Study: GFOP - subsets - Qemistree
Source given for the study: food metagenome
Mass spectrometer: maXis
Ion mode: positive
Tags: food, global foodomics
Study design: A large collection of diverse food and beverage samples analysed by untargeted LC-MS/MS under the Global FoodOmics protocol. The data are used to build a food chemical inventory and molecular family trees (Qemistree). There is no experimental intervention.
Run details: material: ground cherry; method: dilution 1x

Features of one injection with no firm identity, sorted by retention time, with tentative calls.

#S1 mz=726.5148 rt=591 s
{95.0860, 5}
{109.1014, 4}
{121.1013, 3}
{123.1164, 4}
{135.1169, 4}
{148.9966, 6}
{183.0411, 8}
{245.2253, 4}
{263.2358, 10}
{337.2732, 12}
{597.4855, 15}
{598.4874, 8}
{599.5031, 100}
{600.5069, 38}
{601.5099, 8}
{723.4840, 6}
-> Tentative composition C41H74O8P+. The selected precursor is its M+1 isotope peak. Confidence 0.72.

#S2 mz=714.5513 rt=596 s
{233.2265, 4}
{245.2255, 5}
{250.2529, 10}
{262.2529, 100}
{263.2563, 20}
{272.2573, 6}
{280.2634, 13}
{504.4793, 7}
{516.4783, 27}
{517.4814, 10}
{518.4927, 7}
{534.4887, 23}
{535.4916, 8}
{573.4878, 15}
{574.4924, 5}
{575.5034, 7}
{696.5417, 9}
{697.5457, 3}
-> A weak lead: HexCer 34:2;O3, C40H75NO9, [M+H]+. Confidence 0.53.
Annotated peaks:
  m/z 696.5417 C40H74NO8+
  m/z 575.5034 C37H67O4+
  m/z 573.4878 C37H65O4+
  m/z 534.4887 C34H64NO3+
  m/z 518.4927 C34H64NO2+
  m/z 516.4783 C34H62NO2+
  m/z 280.2634 C18H34NO+
  m/z 272.2573 C16H34NO2+
  m/z 262.2529 C18H32N+
  m/z 250.2529 C17H32N+
  m/z 245.2255 C18H29+
  m/z 233.2265 C17H29+

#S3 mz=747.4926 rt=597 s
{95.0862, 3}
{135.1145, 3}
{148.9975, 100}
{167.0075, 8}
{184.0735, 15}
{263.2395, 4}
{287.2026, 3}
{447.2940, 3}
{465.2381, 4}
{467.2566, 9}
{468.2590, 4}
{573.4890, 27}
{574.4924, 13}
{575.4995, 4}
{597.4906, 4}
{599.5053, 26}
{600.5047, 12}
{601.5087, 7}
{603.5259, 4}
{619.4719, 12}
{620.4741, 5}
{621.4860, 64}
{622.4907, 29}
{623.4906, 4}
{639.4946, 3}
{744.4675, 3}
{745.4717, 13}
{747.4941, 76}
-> [M+Na]+ of C41H73O8P; a weak lead is CCCCCC=CCC=CCCCCCCCC(=O)OCC(COP(=O)(O)OCC)OC(=O)CCCCCCCC=CCC=CCCCCC or something close to it. Class: Glycerophospholipids. Confidence 0.50.
Candidates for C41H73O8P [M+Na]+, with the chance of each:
  CCCCCC=CCC=CCCCCCCCC(=O)OCC(COP(=O)(O)OCC)OC(=O)CCCCCCCC=CCC=CCCCCC: 50%
  CCCC=CCC=CCCCCCCCC(=O)OCC(COP(=O)(O)OCC)OC(=O)CCCCCCCCCC=CCC=CCCCCC: 7%
  CCCCC=CCC=CCCCCCCCC(=O)OCC(COP(=O)(O)OCC)OC(=O)CCCCCCCC=CCC=CCCCCCC: 3%
  none of these: 40%
Annotated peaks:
  m/z 747.4941 C41H73NaO8P+ (precursor)
  m/z 599.5053 C39H67O4+
  m/z 573.4890 C37H65O4+
  m/z 467.2566 C25H40O6P+
  m/z 184.0735 C9H12O4+•
  m/z 167.0075 C2H9NaO5P+
  m/z 148.9975 C2H7NaO4P+

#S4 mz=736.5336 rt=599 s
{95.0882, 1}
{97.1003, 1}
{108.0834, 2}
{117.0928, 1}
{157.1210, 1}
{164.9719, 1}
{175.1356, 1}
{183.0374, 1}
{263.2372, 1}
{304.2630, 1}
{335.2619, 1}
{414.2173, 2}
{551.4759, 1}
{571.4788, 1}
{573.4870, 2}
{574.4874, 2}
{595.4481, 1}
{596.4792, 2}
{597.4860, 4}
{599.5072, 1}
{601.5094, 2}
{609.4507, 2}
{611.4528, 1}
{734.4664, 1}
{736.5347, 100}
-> A weak lead: HexCer 34:2;O3, C40H75NO9, [M+Na]+. Another ion of the same compound would help confirm this. Confidence 0.72.
Annotated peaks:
  m/z 736.5347 C40H75NNaO9+ (precursor)
  m/z 611.4528 C35H63O8+
  m/z 304.2630 C20H34NO+
  m/z 263.2372 C18H31O+
  m/z 175.1356 C12H17N+•
  m/z 97.1003 C7H13+

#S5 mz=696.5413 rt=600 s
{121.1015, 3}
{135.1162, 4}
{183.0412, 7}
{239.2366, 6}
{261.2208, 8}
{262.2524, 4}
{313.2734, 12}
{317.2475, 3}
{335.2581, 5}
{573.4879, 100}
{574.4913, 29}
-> Tentative composition C40H74NO8+. Confidence 0.52.
Annotated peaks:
  m/z 573.4879 C37H65O4+
  m/z 335.2581 C21H35O3+
  m/z 313.2734 C19H37O3+
  m/z 261.2208 C18H29O+
  m/z 239.2366 C16H31O+

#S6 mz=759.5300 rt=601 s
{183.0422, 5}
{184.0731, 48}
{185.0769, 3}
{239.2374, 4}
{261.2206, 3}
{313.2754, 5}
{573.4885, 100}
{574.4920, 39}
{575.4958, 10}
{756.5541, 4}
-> Tentative formulas, best first: C40H76N2O9P+, score 0.09. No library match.

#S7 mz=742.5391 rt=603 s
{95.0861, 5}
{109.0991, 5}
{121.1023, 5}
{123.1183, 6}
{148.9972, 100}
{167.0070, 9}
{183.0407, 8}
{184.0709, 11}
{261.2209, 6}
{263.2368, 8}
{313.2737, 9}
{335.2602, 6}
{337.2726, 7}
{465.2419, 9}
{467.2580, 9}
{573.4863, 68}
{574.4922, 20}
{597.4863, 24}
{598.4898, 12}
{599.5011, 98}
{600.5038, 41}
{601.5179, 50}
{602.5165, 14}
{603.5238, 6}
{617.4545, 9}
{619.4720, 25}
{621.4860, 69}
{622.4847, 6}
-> Tentative composition C41H77NO8P+. Class: Glycerophospholipids. Confidence 0.87.
Annotated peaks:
  m/z 622.4847 C40H64NO4+
  m/z 621.4860 C34H70O7P+
  m/z 619.4720 C37H66NO4P+•
  m/z 617.4545 C34H66O7P+
  m/z 601.5179 C39H69O4+
  m/z 599.5011 C39H67O4+
  m/z 573.4863 C37H65O4+
  m/z 337.2726 C21H37O3+
  m/z 313.2737 C19H37O3+
  m/z 263.2368 C18H31O+
  m/z 261.2209 C18H29O+
  m/z 183.0407 C5H12O5P+
  m/z 95.0861 C7H11+

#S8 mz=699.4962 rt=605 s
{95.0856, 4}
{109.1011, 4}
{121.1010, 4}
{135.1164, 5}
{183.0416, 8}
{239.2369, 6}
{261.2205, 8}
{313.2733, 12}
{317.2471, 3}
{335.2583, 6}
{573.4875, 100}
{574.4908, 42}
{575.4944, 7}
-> [M+H]+ of C39H71O8P; a weak lead is CCC=CCC=CCC=CCCCCCCCC(=O)OC(COC(=O)CCCCCCCCCCCCCCC)COP(=O)(O)OCC or something close to it. Class: Glycerophospholipids. Confidence 0.68.
Candidates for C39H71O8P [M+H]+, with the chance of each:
  CCC=CCC=CCC=CCCCCCCCC(=O)OC(COC(=O)CCCCCCCCCCCCCCC)COP(=O)(O)OCC: 68%
  CCC=CCC=CCC=CCCCCCCCC(=O)OCC(COP(=O)(O)OCC)OC(=O)CCCCCCCCCCCCCCC (in silico): 4%
  none of these: 28%
Annotated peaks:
  m/z 573.4875 C37H65O4+
  m/z 335.2583 C21H35O3+
  m/z 313.2733 C19H37O3+
  m/z 261.2205 C18H29O+
  m/z 239.2369 C16H31O+
  m/z 183.0416 C5H12O5P+
  m/z 135.1164 C10H15+
  m/z 121.1010 C9H13+

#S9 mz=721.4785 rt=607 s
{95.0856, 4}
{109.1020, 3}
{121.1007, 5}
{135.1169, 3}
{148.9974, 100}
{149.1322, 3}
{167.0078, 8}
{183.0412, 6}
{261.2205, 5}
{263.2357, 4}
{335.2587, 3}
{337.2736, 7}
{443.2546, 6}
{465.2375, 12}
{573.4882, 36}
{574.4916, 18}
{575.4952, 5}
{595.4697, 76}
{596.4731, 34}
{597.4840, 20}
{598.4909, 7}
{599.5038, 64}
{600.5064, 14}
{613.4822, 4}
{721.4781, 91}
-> Likely formula C39H71O8P ([M+Na]+, ion C39H71NaO8P+). Class: Glycerophospholipids. Confidence 0.88.
Candidates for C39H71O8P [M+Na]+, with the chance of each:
  CCC=CCC=CCC=CCCCCCCCC(=O)OC(COC(=O)CCCCCCCCCCCCCCC)COP(=O)(O)OCC: 30%
  CCCCCC=CCCCCCCCC(=O)OCC(COP(=O)(O)OCC)OC(=O)CCCCCCCC=CCC=CCCCCCC: 5%
  CCC=CCC=CCC=CCCCCCCCCCC(=O)OC(COC(=O)CCCCCCCCCCCCC)COP(=O)(O)OCC: 4%
  none of these: 61%
Annotated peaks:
  m/z 721.4781 C39H71NaO8P+ (precursor)
  m/z 597.4840 C37H66NaO4+
  m/z 573.4882 C37H65O4+
  m/z 465.2375 C23H39NaO6P+
  m/z 337.2736 C21H37O3+
  m/z 261.2205 C18H29O+
  m/z 167.0078 C2H9NaO5P+
  m/z 148.9974 C2H7NaO4P+
  m/z 121.1007 C9H13+

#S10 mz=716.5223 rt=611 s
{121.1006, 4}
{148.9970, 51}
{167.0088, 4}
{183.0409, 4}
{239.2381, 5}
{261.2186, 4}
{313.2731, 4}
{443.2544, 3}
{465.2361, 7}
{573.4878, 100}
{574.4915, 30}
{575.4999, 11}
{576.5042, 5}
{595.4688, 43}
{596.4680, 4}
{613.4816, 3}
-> Tentative composition C39H75NO8P+. Confidence 0.76.
Candidates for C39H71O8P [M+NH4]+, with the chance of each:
  CCC=CCC=CCC=CCCCCCCCC(=O)OC(COC(=O)CCCCCCCCCCCCCCC)COP(=O)(O)OCC: 30%
  none of these: 70%
Annotated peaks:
  m/z 595.4688 C32H68O7P+
  m/z 573.4878 C37H65O4+
  m/z 313.2731 C19H37O3+
  m/z 183.0409 C5H12O5P+

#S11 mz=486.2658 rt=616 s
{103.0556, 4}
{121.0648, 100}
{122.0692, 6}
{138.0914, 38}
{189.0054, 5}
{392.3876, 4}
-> Fragments with one fitting formula: 138.0914 C8H12NO+, 121.0648 C8H9O+. No formula scored well. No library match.

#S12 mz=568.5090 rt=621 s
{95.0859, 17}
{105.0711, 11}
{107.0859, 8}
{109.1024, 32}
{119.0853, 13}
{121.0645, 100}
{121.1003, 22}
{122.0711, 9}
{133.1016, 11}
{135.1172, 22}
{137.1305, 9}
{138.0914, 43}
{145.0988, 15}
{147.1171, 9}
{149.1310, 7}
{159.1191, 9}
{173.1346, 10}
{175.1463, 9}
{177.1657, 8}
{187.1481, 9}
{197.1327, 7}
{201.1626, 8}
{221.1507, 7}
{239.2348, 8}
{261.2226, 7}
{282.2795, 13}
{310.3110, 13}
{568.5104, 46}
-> A weak lead: FA 30:2 amide of tyramine, C38H65NO2, [M+H]+. Confidence 0.58.
Annotated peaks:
  m/z 568.5104 C38H66NO2+ (precursor)
  m/z 310.3110 C20H40NO+
  m/z 282.2795 C18H36NO+
  m/z 197.1327 C15H17+
  m/z 187.1481 C14H19+
  m/z 147.1171 C11H15+
  m/z 138.0914 C8H12NO+
  m/z 135.1172 C10H15+
  m/z 133.1016 C10H13+
  m/z 121.1003 C9H13+
  m/z 121.0645 C8H9O+
  m/z 119.0853 C9H11+
  m/z 107.0859 C8H11+
  m/z 95.0859 C7H11+

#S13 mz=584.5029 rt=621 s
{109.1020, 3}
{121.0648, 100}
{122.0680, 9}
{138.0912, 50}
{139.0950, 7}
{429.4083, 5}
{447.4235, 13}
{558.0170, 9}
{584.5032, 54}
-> Likely formula C38H65NO3 ([M+H]+, ion C38H66NO3+). Confidence 0.85.
Annotated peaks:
  m/z 584.5032 C38H66NO3+ (precursor)
  m/z 429.4083 C30H53O+
  m/z 138.0912 C8H12NO+
  m/z 121.0648 C8H9O+

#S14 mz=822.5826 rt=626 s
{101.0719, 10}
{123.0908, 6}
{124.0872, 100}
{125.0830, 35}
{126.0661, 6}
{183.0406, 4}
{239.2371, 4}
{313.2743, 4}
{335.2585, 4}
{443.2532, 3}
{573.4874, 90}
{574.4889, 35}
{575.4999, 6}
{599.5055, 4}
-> Fragments with one fitting formula: 126.0661 C5H8N3O+, 124.0872 C6H10N3+. No formula scored well. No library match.

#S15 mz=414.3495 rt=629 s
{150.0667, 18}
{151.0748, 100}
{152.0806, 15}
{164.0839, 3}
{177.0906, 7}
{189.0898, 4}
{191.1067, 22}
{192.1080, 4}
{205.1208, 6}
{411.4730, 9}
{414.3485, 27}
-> Tentative formulas, best first: C24H49NO2P+, score 0.25. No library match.

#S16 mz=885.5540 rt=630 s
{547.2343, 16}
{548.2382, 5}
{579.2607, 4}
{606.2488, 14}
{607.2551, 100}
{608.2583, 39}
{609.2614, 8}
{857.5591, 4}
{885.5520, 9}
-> Likely formula C55H72N4O6 ([M+H]+, ion C55H73N4O6+). Class: Tetrapyrroles and derivatives. Confidence 0.90.
Candidates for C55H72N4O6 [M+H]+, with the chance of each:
  C=CC1=C(C)C2=NC1=CC1=NC(=C(CC)C1=CO)C=c1[nH]c3c(c1C)C(=O)C(C(=O)OC)C=3C1=NC(=C2)C(C)C1CCC(=O)OCC=C(C)CCCC(C)CCCC(C)CCCC(C)C: 30%
  C=CC1=C(C)C2=NC1=CC1=NC(=CC3=NC4=C(C5=NC(=C2)C(C)C5CCC(=O)OCC=C(C)CCCC(C)CCCC(C)CCCC(C)C)C(O)(C(=O)OC)C(=O)C4=C3C)C(CC)=C1C: 7%
  C=CC1=C2C=C3N=C(C=c4[nH]c5c(c4C)C(=O)C(C(=O)OC)C=5C4=NC(=CC(=N2)C1=CO)C(C)C4CCC(=O)OCC=C(C)CCCC(C)CCCC(C)CCCC(C)C)C(CC)=C3C: 4%
  none of these: 59%
Annotated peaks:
  m/z 885.5520 C55H73N4O6+ (precursor)
  m/z 607.2551 C35H35N4O6+
  m/z 606.2488 C35H34N4O6+•
  m/z 547.2343 C33H31N4O4+

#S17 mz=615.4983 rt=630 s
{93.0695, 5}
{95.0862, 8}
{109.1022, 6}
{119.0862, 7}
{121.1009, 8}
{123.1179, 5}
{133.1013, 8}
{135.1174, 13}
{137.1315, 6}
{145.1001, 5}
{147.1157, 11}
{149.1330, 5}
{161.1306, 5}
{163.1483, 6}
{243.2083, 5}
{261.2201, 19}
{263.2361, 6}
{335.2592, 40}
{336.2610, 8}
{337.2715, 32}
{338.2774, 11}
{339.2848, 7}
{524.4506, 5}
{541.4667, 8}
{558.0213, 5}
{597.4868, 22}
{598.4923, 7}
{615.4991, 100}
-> The ion is C39H67O5+.

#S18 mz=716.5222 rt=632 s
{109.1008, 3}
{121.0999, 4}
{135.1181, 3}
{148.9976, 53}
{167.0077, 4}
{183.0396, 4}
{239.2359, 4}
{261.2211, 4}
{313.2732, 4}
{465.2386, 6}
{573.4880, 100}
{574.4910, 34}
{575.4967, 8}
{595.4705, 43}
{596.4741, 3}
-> Tentative composition C39H75NO8P+. Confidence 0.76.
Candidates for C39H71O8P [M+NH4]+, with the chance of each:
  CCC=CCC=CCC=CCCCCCCCC(=O)OC(COC(=O)CCCCCCCCCCCCCCC)COP(=O)(O)OCC: 30%
  none of these: 70%
Annotated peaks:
  m/z 595.4705 C32H68O7P+
  m/z 573.4880 C37H65O4+
  m/z 239.2359 C16H31O+

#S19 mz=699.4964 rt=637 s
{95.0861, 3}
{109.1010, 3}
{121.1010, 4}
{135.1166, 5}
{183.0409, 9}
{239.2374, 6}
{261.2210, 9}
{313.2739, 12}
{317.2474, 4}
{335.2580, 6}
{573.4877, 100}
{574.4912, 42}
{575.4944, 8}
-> [M+H]+ of C39H71O8P; a weak lead is CCC=CCC=CCC=CCCCCCCCC(=O)OC(COC(=O)CCCCCCCCCCCCCCC)COP(=O)(O)OCC or something close to it. Class: Glycerophospholipids. Confidence 0.68.
Candidates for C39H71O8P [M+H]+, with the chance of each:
  CCC=CCC=CCC=CCCCCCCCC(=O)OC(COC(=O)CCCCCCCCCCCCCCC)COP(=O)(O)OCC: 68%
  CCC=CCC=CCC=CCCCCCCCC(=O)OCC(COP(=O)(O)OCC)OC(=O)CCCCCCCCCCCCCCC (in silico): 4%
  none of these: 28%
Annotated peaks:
  m/z 573.4877 C37H65O4+
  m/z 335.2580 C21H35O3+
  m/z 313.2739 C19H37O3+
  m/z 261.2210 C18H29O+
  m/z 239.2374 C16H31O+
  m/z 183.0409 C5H12O5P+
  m/z 135.1166 C10H15+
